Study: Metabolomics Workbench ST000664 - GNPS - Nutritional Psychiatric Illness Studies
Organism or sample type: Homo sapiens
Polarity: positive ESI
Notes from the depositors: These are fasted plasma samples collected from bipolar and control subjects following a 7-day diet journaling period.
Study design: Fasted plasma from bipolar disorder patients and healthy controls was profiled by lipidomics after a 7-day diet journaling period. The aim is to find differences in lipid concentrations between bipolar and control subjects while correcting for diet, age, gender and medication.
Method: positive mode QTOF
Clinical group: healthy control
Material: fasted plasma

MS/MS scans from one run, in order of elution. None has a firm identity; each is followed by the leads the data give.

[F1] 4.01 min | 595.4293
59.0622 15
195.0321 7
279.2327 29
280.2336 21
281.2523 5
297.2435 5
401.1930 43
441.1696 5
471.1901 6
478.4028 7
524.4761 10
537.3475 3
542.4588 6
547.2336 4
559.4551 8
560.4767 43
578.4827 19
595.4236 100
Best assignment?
Precursor loses HCl to 559.4551. No formula scored well. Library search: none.

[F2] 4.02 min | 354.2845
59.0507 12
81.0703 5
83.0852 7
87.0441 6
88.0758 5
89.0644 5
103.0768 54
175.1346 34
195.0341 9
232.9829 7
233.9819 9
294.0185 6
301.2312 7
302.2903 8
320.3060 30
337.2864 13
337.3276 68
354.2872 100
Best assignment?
Tentative composition C17H40NO6+. The call may need more than this one scan.

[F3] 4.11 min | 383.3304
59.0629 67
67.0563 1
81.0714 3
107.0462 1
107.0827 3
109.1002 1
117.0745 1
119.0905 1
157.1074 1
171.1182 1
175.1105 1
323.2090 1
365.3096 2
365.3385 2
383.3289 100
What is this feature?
Tentative composition C27H43O+. The call may need more than this one scan.

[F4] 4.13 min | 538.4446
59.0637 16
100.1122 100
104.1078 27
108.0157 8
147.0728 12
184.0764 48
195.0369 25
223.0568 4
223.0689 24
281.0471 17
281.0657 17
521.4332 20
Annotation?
Small ions: 104.1078 C5H14NO+, 100.1122 C6H14N+. Possible markers: 104.1078 (choline). No formula scored well. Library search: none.

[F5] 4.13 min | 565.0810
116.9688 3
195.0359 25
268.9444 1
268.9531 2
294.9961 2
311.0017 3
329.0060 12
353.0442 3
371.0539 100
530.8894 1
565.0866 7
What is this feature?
Candidate ion formulas, none certain: C16H27N2O16P2+, score 0.21. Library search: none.

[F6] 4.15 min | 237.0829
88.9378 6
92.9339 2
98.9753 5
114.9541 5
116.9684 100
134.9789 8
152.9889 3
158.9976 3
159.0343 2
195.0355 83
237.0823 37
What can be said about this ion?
Probably not a sample metabolite as such: calcium adduct ion, CaC8H21O3S+.

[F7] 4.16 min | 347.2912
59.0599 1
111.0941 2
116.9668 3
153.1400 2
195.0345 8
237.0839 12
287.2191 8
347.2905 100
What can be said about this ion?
The ion is C21H40NaO2+. This ion alone may not settle the call.

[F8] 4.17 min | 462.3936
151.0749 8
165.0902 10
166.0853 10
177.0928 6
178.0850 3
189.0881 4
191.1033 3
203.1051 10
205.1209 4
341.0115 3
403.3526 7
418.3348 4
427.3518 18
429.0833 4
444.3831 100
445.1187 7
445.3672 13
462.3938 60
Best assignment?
Tentative composition C29H52NO3+. This ion alone may not settle the call.
Assigned peaks: 462.3938 = C29H52NO3+ (precursor); 445.3672 = C29H49O3+ loss of NH3; 444.3831 = C29H50NO2+ loss of H2O; 418.3348 = C26H44NO3+ loss of C3H8; 166.0853 = C9H12NO2+; 165.0902 = C10H13O2+; 151.0749 = C9H11O2+

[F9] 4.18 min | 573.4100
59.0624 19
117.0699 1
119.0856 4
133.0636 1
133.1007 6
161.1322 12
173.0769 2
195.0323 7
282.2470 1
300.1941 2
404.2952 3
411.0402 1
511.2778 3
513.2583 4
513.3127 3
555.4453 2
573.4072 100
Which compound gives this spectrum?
Small ions: 161.1322 C12H17+, 133.1007 C10H13+, 119.0856 C9H11+. No formula scored well. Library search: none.

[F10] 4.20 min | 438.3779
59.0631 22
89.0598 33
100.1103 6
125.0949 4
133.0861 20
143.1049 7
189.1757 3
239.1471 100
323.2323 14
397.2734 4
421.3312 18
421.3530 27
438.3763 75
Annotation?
The ion is C23H52NO6+. A better scan would help confirm this.

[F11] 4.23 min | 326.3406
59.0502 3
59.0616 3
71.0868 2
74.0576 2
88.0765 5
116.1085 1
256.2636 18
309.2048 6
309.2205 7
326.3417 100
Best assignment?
[M+H]+ of C21H43NO; a weak lead is amylamine-C16:0, CCCCCCCCCCCCCCCC(=O)NCCCCC or something close to it. A better scan would help confirm this.
Ranked candidates for C21H43NO [M+H]+: N-undecyldecanamide, CCCCCCCCCCCNC(=O)CCCCCCCCC (0.09); amylamine-C16:0, CCCCCCCCCCCCCCCC(=O)NCCCCC (0.07); N-(3-methylbutyl)hexadecanamide, CCCCCCCCCCCCCCCC(=O)NCCC(C)C (0.07); not listed (0.77)
Assigned peaks: 326.3417 = C21H44NO+ (precursor); 256.2636 = C16H34NO+ loss of C5H10; 88.0765 = C4H10NO+; 59.0502 = C3H7O+

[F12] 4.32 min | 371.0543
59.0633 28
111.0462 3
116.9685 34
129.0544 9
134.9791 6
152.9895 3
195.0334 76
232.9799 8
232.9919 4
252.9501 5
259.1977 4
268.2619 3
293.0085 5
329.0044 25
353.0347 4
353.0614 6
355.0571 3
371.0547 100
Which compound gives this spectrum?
Tentative composition C22H11O6+. Possibly formed in the source. Much of the strong signal is not assigned to this ion.

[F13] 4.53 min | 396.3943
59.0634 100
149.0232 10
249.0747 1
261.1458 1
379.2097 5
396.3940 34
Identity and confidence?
Tentative composition C24H50N3O+. This ion alone may not settle the call. Much of the strong signal is not assigned to this ion.

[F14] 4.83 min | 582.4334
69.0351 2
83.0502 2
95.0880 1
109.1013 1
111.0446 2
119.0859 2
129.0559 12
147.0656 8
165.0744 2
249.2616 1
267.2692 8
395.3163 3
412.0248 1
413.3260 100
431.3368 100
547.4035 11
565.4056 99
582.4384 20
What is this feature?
Tentative composition C33H60NO7+.
Assigned peaks: 582.4384 = C33H60NO7+ (precursor); 547.4035 = C33H55O6+ loss of H2O + NH3; 431.3368 = C24H47O6+; 413.3260 = C24H45O5+; 267.2692 = C18H35O+; 147.0656 = C6H11O4+; 129.0559 = C6H9O3+

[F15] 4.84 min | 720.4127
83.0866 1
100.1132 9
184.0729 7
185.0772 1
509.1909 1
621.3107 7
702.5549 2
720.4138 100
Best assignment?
Small ions: 100.1132 C6H14N+, 83.0866 C6H11+. No formula scored well. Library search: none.

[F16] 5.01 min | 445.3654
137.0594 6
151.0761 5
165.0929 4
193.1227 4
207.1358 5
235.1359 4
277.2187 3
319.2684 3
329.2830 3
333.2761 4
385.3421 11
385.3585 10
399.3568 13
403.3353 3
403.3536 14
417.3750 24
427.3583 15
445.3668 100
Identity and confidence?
Tentative composition C29H49O3+. A better scan would help confirm this.

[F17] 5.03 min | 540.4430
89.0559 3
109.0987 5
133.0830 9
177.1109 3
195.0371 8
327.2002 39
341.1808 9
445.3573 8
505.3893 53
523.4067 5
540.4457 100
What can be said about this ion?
Tentative composition C28H62NO8+. A better scan would help confirm this.

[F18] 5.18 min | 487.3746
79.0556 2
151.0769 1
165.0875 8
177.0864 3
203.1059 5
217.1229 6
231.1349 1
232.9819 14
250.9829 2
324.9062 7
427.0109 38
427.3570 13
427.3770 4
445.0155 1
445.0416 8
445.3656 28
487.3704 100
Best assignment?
Precursor loses C2H2O to 445.3656, C2H4O2 to 427.3570. No formula scored well. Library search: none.

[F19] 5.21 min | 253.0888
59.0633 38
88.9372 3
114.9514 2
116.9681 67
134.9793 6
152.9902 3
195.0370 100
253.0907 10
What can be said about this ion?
The ion is C9H17O8+. Possibly formed in the source. Much of the strong signal is not assigned to this ion.

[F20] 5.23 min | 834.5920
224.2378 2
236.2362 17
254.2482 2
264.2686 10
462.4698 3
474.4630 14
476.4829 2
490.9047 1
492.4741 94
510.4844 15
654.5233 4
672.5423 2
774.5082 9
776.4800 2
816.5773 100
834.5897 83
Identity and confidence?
The ion is C44H84NO13+.

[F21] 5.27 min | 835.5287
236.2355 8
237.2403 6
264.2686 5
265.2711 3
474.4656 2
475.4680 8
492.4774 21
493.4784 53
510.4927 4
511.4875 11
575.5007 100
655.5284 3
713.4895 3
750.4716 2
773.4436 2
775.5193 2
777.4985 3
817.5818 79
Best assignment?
Likely formula C43H79O13P ([M+H]+, ion C43H80O13P+). Likely class: Glycerophospholipids.
Assigned peaks: 575.5007 = C37H67O4+; 511.4875 = C36H63O+; 493.4784 = C36H61+

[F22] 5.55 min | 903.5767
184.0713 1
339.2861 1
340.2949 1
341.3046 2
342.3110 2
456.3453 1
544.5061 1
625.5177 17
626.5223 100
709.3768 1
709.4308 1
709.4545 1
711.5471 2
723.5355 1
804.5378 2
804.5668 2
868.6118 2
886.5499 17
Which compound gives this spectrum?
A weak lead: PI 38:5, C47H81O13P, [M+NH4]+. The selected precursor is its M+1 isotope peak.

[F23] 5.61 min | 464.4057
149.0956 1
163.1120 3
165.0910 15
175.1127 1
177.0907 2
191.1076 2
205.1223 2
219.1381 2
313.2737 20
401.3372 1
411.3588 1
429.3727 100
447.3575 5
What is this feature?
Tentative composition C29H54NO3+. The call may need more than this one scan.
Assigned peaks: 429.3727 = C29H49O2+ loss of H2O + NH3; 313.2737 = C19H37O3+; 165.0910 = C10H13O2+

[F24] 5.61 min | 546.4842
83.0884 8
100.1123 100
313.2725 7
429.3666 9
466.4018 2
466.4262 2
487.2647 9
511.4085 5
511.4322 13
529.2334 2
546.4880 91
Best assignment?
Small ions: 100.1123 C6H14N+. Candidate ion formulas, none certain: C35H64NO3+, score 0.42. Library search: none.

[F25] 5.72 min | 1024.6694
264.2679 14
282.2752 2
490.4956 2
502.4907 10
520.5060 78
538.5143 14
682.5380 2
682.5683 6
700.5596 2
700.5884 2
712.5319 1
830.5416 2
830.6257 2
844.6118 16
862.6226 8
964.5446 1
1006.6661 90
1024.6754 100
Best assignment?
[M+H]+ of C52H97NO18; a weak lead is iGb3Cer d18:1/16:0, CCCCCCCCCCCCCC=CC(O)C(COC1OC(CO)C(OC2OC(CO)C(O)C(OC3OC(CO)C(O)C(O)C3O)C2O)C(O)C1O)NC(=O)CCCCCCCCCCCCCCC or something close to it. Likely class: Sphingolipids.
Ranked candidates for C52H97NO18 [M+H]+: CCCCCCCCCCCCCC=CC(O)C(COC1OC(CO)C(OC2OC(CO)C(OC3OC(CO)C(O)C(O)C3O)C(O)C2O)C(O)C1O)NC(=O)CCCCCCCCCCCCCCC (0.27); iGb3Cer d18:1/16:0, CCCCCCCCCCCCCC=CC(O)C(COC1OC(CO)C(OC2OC(CO)C(O)C(OC3OC(CO)C(O)C(O)C3O)C2O)C(O)C1O)NC(=O)CCCCCCCCCCCCCCC (0.07); CCCCCCCCCCCCCC=CC(O)C(COC1OC(COC2OC(COC3OC(CO)C(O)C(O)C3O)C(O)C(O)C2O)C(O)C(O)C1O)NC(=O)CCCCCCCCCCCCCCC (0.04); not listed (0.62)
Assigned peaks: 1024.6754 = C52H98NO18+ (precursor); 1006.6661 = C52H96NO17+ loss of H2O; 862.6226 = C46H88NO13+; 844.6118 = C46H86NO12+; 264.2679 = C18H34N+
